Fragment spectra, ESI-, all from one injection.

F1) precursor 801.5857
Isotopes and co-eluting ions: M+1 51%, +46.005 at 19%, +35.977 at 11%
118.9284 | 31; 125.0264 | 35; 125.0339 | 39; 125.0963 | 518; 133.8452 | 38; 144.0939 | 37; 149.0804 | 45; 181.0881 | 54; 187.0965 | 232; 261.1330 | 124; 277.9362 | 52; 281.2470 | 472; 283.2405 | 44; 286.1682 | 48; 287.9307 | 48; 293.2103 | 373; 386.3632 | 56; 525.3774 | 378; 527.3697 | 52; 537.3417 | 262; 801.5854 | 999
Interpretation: Ion formula probably C48H81O9-. tR 4.8 min. Collision energy 35.

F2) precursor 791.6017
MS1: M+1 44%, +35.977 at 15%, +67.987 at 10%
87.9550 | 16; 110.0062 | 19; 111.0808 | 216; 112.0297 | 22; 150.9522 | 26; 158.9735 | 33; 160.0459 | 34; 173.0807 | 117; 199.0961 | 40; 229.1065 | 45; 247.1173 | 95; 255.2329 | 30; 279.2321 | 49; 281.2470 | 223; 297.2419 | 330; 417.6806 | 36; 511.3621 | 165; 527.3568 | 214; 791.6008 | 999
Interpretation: Assigned ions: 527.3568 C29H51O8-, 297.2419 C18H33O3-, 281.2470 C18H33O2-, 111.0808 C7H11O-. Ion formula probably C47H83O9-. Confidence 0.77. tR 4.9 min. Collision energy 35.

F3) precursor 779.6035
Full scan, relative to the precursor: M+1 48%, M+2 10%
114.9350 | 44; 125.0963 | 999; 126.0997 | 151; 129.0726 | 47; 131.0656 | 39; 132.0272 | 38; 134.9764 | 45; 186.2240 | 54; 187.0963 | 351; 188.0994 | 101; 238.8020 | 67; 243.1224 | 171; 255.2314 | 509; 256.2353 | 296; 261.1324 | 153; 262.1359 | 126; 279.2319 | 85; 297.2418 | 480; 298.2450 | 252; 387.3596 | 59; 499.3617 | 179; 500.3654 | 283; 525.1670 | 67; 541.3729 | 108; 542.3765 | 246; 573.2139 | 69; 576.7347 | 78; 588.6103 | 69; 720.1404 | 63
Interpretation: Assigned ions: 297.2418 C18H33O3-, 255.2314 C16H31O2-, 187.0963 C9H15O4-, 125.0963 C8H13O-. Ion C46H83O9-, likely [M-H]- of C46H84O9; structure open. Confidence 0.86. tR 4.9 min. Collision energy 35.

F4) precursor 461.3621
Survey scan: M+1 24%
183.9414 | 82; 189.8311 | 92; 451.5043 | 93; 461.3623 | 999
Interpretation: Ion formula probably C29H49O4-. This scan alone may not settle the call. tR 4.8 min. Collision energy 35.

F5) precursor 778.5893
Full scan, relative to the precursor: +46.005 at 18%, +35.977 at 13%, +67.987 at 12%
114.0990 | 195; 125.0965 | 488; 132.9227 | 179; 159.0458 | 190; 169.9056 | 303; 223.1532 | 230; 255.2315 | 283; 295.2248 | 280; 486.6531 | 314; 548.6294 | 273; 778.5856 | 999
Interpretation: Ion formula probably C46H81O9-. tR 4.9 min. Collision energy 35.

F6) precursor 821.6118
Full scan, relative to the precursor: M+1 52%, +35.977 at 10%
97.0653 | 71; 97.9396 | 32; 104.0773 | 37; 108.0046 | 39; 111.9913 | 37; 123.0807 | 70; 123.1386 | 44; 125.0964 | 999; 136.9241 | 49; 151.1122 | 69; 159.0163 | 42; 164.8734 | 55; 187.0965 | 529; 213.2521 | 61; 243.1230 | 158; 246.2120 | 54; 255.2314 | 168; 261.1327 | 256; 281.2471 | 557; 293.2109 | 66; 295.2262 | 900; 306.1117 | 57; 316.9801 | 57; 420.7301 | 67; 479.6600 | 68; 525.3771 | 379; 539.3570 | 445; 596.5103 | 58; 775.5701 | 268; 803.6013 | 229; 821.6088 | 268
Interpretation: Precursor loses H2O to 803.6013, C2H6O to 775.5701. Ion formula probably C48H85O10-. tR 4.9 min. Collision energy 35.

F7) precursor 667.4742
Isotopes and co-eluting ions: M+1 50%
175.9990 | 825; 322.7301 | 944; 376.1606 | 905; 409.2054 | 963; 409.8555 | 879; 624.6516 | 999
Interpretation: Ion formula probably C38H67O9-. This ion alone may not settle the call. Much of the strong signal is not assigned to this ion. tR 4.8 min. Collision energy 35.

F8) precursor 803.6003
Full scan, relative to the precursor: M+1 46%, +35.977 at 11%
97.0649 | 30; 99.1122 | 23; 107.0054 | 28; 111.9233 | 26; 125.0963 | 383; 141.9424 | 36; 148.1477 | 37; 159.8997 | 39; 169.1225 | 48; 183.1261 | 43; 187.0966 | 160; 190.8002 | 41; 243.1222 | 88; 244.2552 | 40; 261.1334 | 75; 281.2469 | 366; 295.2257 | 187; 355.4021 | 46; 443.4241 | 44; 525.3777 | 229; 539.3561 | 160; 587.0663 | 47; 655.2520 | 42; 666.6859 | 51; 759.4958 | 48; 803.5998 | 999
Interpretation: Fragments: 525.3777 C30H53O7-, 295.2257 C18H31O3-, 281.2469 C18H33O2-, 125.0963 C8H13O-. Ion formula probably C48H83O9-. tR 4.9 min. Collision energy 35.

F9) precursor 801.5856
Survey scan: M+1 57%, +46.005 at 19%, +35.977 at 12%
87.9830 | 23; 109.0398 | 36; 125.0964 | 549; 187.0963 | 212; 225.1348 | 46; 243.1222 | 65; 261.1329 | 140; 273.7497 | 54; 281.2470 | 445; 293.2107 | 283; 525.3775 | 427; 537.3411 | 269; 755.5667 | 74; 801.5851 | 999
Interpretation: Ion formula probably C48H81O9-. tR 4.9 min. Collision energy 35.

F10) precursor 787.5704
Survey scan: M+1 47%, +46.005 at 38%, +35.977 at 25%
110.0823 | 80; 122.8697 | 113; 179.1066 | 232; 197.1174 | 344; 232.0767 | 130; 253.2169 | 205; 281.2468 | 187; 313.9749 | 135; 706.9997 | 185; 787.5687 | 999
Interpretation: Ion C45H80NaO9-, likely [M+Na-2H]- of C45H82O9; structure open. This ion alone may not settle the call. Confidence 0.80. tR 4.9 min. Collision energy 35.

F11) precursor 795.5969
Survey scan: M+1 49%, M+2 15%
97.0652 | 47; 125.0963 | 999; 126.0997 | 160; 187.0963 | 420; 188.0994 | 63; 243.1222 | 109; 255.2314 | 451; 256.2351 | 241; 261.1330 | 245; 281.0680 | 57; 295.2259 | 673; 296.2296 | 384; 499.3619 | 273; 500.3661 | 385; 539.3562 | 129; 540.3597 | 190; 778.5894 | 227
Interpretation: Ion C46H83O10-, likely [M-H]- of C46H84O10; structure open. Confidence 0.88. tR 4.9 min. Collision energy 35.

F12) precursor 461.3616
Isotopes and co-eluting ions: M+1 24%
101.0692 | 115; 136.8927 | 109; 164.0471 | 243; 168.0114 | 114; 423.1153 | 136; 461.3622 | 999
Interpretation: Ion formula probably C29H49O4-. This scan alone may not settle the call. tR 4.9 min. Collision energy 35.

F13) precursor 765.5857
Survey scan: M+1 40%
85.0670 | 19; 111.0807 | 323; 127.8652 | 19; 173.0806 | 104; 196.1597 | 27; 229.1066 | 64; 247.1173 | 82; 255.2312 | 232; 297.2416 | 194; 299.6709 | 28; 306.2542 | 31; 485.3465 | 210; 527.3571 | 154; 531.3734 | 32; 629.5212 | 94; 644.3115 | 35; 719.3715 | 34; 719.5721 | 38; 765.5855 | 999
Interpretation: Ion formula probably C45H81O9-. Confidence 0.87. tR 4.9 min. Collision energy 35.

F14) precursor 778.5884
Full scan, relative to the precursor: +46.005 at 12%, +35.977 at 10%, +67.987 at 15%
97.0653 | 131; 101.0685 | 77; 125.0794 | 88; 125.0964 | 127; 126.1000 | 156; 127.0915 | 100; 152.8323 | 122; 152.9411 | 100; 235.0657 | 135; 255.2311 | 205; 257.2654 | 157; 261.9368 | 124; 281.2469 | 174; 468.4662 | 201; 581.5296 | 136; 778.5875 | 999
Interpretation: Ion formula probably C46H81O9-. The selected precursor is its M+1 isotope peak. tR 4.9 min. Collision energy 35.

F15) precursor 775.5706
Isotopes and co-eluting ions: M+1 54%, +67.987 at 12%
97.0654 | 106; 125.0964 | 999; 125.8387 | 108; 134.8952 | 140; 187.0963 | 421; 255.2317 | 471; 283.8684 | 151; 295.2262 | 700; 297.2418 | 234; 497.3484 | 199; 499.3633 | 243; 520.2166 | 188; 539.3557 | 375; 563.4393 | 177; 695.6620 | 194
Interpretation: Ion C46H79O9-, likely [M-H]- of C46H80O9; structure open. This scan alone may not settle the call. Confidence 0.82. tR 4.9 min. Collision energy 35.

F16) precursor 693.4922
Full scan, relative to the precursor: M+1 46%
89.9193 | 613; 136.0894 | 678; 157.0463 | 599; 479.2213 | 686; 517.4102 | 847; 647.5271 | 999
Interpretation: Ion formula probably C38H68F3O7-. This ion alone may not settle the call. Much of the strong signal is not assigned to this ion. tR 4.8 min. Collision energy 35.

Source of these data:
Source: Homo sapiens
Instrument: Obitrap ID-X Tribrid
Study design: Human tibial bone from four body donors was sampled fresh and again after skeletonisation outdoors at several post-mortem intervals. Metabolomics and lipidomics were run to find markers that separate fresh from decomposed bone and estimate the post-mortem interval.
Time: 2-10 days (fresh, pre-placement)
Material: tibial bone
Clinical group: deceased body donor
Decomposition stage: Fresh
Method: HILIC, negative ESI, metabolomics
Project: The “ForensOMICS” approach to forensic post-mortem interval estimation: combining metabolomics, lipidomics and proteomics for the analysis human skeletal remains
